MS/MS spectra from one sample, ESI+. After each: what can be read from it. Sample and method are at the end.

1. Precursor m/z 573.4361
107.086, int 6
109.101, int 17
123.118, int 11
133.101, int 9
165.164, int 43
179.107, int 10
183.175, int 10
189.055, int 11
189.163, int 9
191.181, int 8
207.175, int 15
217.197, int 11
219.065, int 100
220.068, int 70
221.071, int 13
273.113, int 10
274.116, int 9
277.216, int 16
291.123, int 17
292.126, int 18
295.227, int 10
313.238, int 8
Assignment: Tentative composition C32H61O8+. tR 388 s.
Peak formulas, by exact mass: m/z 107.086 C8H11+; m/z 109.101 C8H13+; m/z 133.101 C10H13+; m/z 165.164 C12H21+; m/z 179.107 C11H15O2+; m/z 183.175 C12H23O+; m/z 189.055 C11H9O3+; m/z 189.163 C14H21+; m/z 207.175 C14H23O+; m/z 219.065 C12H11O4+; m/z 277.216 C18H29O2+; m/z 295.227 C18H31O3+; m/z 313.238 C18H33O4+

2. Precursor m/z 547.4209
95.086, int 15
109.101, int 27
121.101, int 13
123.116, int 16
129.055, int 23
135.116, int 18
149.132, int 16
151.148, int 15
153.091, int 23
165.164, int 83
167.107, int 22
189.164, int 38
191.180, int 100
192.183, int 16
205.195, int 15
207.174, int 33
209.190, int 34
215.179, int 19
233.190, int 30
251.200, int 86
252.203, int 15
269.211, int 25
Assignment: Tentative formulas, best first: C30H59O8+ (88% of fragment height). Top candidate: [M+H]+ of C30H58O8. Under C30H59O8+: fragment formulas: 269.211 C16H29O3+, 251.200 C16H27O2+, 233.190 C16H25O+, 215.179 C16H23+, 209.190 C14H25O+, 207.174 C14H23O+, 205.195 C15H25+, 191.180 C14H23+, 189.164 C14H21+, 167.107 C10H15O2+, 165.164 C12H21+, 153.091 C9H13O2+, 151.148 C11H19+, 149.132 C11H17+, 135.116 C10H15+, 129.055 C6H9O3+, 123.116 C9H15+, 121.101 C9H13+, 109.101 C8H13+, 95.086 C7H11+. tR 397 s.

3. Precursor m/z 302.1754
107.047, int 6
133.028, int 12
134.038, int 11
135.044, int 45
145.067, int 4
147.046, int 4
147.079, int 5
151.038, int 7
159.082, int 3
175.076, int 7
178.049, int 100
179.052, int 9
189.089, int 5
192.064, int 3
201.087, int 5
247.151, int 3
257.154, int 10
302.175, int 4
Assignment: Tentative formulas, best first: C18H24NO3+ (41% of fragment height). Top candidate: [M+H]+ of C18H23NO3. Under C18H24NO3+: assigned ions: 257.154 C17H21O2+, 178.049 C9H8NO3+, 175.076 C11H11O2+, 135.044 C8H7O2+, 133.028 C8H5O2+. tR 402 s.

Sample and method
Source given for the study: food metagenome
MS platform: maXis
Study design: Global FoodOmics survey of fruit and vegetable metabolomes from many different foods, extracted with ethanol and profiled by untargeted LC-MS/MS. Each food item is a separate sample, with blanks and a standard mix as controls.
Sample: material: mold of outer skin of polluted orange; method: dilution 1x; extract: ethanol
Project: GFOP - Food - Plate16 fruit/veg
Tags: Global FoodOmics, GFOP, food, fruit, vegetable, metabolome
